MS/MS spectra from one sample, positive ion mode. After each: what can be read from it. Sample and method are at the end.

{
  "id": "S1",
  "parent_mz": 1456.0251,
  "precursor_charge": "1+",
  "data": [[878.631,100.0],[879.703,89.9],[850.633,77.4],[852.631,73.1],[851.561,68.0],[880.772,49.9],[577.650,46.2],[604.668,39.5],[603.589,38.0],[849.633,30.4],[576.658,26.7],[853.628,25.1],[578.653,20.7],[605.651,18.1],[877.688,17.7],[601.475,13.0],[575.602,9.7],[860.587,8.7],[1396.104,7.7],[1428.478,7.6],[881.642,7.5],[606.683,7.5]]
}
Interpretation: Best ion formula, uncertain: C81H149O17P2+. This ion alone may not settle the call. Much of the strong signal is not assigned to this ion. RT 67.1 min.

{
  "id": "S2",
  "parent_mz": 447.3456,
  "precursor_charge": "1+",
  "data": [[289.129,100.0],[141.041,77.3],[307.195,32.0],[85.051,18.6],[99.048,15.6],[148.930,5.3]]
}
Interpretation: Best ion formula, uncertain: C28H47O4+. A better scan would help confirm this. Much of the strong signal is not assigned to this ion. RT 67.1 min.

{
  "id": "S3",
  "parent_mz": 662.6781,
  "data": [[296.331,100.0,"C20H42N+"],[644.670,57.3,"C44H86NO+ loss of H2O"],[293.303,49.5],[268.300,44.4,"C18H38N+"],[292.300,37.7,"C20H38N+"],[294.307,15.1],[314.342,11.1,"C20H44NO+"],[311.314,11.0],[310.310,8.1,"C20H40NO+"],[97.101,7.2,"C7H13+"],[281.303,7.0],[280.300,6.0,"C19H38N+"],[95.085,5.5,"C7H11+"],[286.310,5.0,"C18H40NO+"]]
}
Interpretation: Ion C44H88NO2+, likely [M+H]+ of C44H87NO2; structure open. RT 67.0 min.
Candidates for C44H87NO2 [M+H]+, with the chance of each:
CCCCCCCCC=CCCCCCCCCCCCCCC(=O)NC(C)C(O)CCCCCCCCCCCCCCCCC (in silico) 0.07
N-[(2S,3R)-3-hydroxyoctadecan-2-yl]hexacos-17-enamide, CCCCCCCCC=CCCCCCCCCCCCCCCCC(=O)NC(C)C(O)CCCCCCCCCCCCCCC 0.04
CCCCCCCCC=CCCCCCCCCCCCCCC(=O)NC(CO)CCCCCCCCCCCCCCCCCC (in silico) 0.03
CCCCCCCCC=CCCCCCCCCCCCCCC(=O)NC(CCC)C(O)CCCCCCCCCCCCCCC (in silico) 0.03
none of these 0.83

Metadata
Organism: Homo sapiens
MS platform: LTQ Orbitrap Velos
Preparation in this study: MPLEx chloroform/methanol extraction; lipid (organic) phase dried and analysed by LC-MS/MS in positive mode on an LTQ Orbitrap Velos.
Treatment: icMERS-CoV infection
Material: Calu-3 2B4 cells
Method: lipidomics, positive mode
Time: 24 hours
Project: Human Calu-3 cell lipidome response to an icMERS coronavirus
